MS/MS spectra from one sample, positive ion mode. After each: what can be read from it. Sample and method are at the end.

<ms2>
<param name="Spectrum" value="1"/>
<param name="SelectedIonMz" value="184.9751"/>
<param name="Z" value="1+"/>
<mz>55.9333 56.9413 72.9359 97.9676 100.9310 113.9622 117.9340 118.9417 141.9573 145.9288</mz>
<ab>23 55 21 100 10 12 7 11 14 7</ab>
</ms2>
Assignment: Likely inorganic or metal-containing ion. Confidence 0.80. Elutes at 16.5 min.

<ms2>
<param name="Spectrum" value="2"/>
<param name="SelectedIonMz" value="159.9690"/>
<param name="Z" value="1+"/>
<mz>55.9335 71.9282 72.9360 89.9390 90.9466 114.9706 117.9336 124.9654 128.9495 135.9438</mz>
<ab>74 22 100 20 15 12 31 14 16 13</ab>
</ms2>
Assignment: Likely inorganic or metal-containing ion. Confidence 0.80. Elutes at 15.4 min.

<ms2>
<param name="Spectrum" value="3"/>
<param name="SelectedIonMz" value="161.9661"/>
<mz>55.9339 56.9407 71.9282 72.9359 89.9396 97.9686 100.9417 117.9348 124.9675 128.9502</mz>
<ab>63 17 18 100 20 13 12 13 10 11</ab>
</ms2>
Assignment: Likely inorganic or metal-containing ion. Confidence 0.65. Elutes at 16.9 min.

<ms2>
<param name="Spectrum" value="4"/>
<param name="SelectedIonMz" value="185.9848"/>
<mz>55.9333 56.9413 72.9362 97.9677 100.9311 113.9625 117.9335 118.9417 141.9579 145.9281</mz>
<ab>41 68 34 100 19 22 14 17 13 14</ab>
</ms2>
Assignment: Likely inorganic or metal-containing ion. Confidence 0.80. Elutes at 17.5 min.

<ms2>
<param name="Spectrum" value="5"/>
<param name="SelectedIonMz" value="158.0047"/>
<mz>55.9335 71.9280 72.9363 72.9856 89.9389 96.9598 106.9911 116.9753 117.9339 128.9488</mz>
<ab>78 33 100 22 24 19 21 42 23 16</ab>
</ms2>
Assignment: Likely inorganic or metal-containing ion. Confidence 0.80. Elutes at 17.4 min.

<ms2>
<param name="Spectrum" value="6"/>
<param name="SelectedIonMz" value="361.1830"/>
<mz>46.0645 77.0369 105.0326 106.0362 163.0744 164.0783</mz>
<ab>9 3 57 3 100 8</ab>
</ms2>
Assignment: Formula candidates: C18H25N4O4+, score 0.10. Elutes at 12.5 min.

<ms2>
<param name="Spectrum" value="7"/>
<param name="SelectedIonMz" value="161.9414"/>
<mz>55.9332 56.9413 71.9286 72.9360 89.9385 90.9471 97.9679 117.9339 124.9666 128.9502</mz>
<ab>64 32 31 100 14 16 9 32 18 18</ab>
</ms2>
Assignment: Likely inorganic or metal-containing ion. Confidence 0.65. Elutes at 16.6 min.

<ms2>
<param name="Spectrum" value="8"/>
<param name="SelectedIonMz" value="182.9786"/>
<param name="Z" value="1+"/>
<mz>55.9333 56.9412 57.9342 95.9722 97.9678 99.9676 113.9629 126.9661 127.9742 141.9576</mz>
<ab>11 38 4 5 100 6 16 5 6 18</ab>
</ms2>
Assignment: Likely inorganic or metal-containing ion. Confidence 0.80. Elutes at 17.5 min.

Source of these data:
Sample origin: Mus musculus
MS platform: impact II
Sample metadata: method: reversed-phase C18, positive mode, Impact II QTOF; material: erythrocytes
Data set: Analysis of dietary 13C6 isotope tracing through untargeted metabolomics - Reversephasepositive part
Tags: Kidney
Repository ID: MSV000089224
